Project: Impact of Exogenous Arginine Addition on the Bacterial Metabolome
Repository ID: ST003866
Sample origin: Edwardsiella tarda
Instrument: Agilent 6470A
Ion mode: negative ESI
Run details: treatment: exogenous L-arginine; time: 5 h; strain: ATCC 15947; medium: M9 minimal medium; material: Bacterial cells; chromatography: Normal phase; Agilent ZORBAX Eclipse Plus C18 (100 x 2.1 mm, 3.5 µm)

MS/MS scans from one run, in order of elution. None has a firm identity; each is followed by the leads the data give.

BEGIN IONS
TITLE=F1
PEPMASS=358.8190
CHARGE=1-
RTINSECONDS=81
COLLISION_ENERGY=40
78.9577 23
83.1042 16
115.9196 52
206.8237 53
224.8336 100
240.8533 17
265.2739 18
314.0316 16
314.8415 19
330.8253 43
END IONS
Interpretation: Reads as inorganic or metal-containing ion.

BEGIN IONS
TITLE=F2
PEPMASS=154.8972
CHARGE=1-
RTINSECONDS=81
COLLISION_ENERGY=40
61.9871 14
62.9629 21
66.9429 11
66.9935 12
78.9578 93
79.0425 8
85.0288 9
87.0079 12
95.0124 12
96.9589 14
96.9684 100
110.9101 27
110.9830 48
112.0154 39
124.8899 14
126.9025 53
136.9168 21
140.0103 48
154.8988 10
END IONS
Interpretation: Reads as inorganic or metal-containing ion. The spectrum may be mixed.

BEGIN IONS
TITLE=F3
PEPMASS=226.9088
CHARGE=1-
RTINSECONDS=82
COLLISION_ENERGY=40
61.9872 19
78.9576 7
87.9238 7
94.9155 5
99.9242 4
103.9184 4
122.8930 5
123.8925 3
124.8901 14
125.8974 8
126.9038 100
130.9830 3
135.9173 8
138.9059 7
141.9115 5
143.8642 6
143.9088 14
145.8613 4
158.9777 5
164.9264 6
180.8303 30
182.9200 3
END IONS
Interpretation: Reads as inorganic or metal-containing ion. The spectrum may be mixed.

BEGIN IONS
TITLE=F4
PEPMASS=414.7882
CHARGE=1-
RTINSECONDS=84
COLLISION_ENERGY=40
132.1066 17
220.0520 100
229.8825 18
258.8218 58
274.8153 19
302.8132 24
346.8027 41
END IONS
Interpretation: Reads as inorganic or metal-containing ion.

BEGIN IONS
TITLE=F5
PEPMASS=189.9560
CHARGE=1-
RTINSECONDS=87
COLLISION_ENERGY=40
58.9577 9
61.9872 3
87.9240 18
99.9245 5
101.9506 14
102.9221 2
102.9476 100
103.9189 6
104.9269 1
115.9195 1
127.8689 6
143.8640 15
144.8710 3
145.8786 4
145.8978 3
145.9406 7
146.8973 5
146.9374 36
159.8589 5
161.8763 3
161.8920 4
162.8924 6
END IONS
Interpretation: Reads as inorganic or metal-containing ion. The spectrum may be mixed.

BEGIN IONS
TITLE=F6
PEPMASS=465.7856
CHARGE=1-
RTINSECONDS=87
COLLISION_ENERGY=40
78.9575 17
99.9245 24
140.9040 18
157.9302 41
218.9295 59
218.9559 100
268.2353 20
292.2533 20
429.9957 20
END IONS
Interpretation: Reads as inorganic or metal-containing ion.

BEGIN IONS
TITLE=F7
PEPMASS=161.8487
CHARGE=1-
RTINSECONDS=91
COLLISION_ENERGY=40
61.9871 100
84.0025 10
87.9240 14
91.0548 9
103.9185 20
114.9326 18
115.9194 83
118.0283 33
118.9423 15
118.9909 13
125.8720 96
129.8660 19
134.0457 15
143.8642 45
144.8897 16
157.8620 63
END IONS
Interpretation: Reads as inorganic or metal-containing ion. The spectrum may be mixed.

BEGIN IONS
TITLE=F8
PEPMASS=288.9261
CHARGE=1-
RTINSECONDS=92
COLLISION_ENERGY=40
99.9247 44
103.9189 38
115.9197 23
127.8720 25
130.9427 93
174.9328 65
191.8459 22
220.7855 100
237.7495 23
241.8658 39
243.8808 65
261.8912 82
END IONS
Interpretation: Reads as inorganic or metal-containing ion. The spectrum may be mixed.

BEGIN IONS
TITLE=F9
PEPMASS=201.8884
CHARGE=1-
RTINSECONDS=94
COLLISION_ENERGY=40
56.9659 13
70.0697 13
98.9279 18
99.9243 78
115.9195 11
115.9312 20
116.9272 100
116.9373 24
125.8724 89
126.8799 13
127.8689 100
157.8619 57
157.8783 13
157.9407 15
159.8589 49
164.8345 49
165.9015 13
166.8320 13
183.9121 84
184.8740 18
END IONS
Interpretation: Reads as inorganic or metal-containing ion. The spectrum may be mixed.

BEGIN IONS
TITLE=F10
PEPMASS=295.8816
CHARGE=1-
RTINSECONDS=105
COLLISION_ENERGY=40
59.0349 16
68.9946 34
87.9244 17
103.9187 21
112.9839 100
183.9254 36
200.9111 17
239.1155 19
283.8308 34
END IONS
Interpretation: Reads as inorganic or metal-containing ion. The spectrum may be mixed.

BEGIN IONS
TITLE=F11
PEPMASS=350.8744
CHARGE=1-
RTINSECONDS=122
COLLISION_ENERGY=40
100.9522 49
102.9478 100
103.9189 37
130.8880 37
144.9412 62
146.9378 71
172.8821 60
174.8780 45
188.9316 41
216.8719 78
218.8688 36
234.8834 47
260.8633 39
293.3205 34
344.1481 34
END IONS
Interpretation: Reads as inorganic or metal-containing ion. The spectrum may be mixed.

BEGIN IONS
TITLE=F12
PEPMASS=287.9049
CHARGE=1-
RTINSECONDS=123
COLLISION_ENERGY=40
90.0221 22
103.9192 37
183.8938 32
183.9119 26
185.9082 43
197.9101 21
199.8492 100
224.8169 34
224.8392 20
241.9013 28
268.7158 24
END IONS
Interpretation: Reads as inorganic or metal-containing ion. The spectrum may be mixed.

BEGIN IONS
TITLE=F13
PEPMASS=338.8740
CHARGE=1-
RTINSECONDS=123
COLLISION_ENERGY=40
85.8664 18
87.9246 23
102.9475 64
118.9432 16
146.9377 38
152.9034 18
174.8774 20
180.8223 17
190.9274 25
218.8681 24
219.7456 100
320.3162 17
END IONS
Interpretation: Reads as inorganic or metal-containing ion. The spectrum may be mixed.

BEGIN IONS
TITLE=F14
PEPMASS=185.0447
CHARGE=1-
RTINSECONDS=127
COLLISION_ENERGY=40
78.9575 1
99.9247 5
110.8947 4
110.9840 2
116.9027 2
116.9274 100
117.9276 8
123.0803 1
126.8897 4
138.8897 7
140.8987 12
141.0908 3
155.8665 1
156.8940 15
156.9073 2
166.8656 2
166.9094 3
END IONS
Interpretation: Reads as inorganic or metal-containing ion. The spectrum may be mixed.

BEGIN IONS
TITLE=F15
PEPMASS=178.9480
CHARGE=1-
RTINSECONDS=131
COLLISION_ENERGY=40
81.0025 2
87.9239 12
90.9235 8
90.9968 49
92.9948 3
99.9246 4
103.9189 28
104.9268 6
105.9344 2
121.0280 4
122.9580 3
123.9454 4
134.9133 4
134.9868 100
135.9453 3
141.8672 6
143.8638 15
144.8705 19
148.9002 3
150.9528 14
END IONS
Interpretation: Reads as inorganic or metal-containing ion. The spectrum may be mixed.

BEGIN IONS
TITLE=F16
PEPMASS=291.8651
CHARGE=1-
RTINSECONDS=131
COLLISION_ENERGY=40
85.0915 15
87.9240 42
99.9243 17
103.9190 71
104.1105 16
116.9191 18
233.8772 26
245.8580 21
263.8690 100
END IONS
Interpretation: Reads as inorganic or metal-containing ion. The spectrum may be mixed.

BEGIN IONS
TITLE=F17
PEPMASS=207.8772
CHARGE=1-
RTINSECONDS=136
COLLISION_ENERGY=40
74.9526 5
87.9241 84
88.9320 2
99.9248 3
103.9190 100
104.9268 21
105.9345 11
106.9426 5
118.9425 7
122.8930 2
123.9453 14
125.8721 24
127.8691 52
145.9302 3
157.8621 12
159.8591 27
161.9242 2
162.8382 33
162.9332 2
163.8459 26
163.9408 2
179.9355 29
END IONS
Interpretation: Reads as inorganic or metal-containing ion. The spectrum may be mixed.

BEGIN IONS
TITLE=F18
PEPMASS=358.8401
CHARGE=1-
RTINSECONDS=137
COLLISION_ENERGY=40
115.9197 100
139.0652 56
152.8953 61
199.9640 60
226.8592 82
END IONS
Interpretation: Reads as inorganic or metal-containing ion.

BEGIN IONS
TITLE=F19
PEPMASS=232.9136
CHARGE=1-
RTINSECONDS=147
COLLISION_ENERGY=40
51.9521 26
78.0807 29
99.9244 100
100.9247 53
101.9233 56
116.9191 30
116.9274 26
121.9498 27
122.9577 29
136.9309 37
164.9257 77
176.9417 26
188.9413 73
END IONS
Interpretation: Reads as inorganic or metal-containing ion. The spectrum may be mixed.

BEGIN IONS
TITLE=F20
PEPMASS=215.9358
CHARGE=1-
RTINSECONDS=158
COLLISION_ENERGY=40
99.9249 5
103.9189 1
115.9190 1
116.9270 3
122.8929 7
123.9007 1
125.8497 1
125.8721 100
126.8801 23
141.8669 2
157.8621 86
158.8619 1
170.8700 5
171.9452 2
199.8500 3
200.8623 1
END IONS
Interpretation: Reads as inorganic or metal-containing ion. The spectrum may be mixed.

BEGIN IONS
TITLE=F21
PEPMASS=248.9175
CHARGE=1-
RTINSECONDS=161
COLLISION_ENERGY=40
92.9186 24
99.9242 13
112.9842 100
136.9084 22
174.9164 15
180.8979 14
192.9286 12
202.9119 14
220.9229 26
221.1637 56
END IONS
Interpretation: Reads as inorganic or metal-containing ion. The spectrum may be mixed.

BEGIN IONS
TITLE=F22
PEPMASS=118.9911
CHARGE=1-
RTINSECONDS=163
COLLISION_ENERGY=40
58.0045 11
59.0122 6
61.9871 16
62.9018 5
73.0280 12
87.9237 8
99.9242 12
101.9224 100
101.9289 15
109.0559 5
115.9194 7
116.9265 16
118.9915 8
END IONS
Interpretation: Reads as inorganic or metal-containing ion. The spectrum may be mixed.
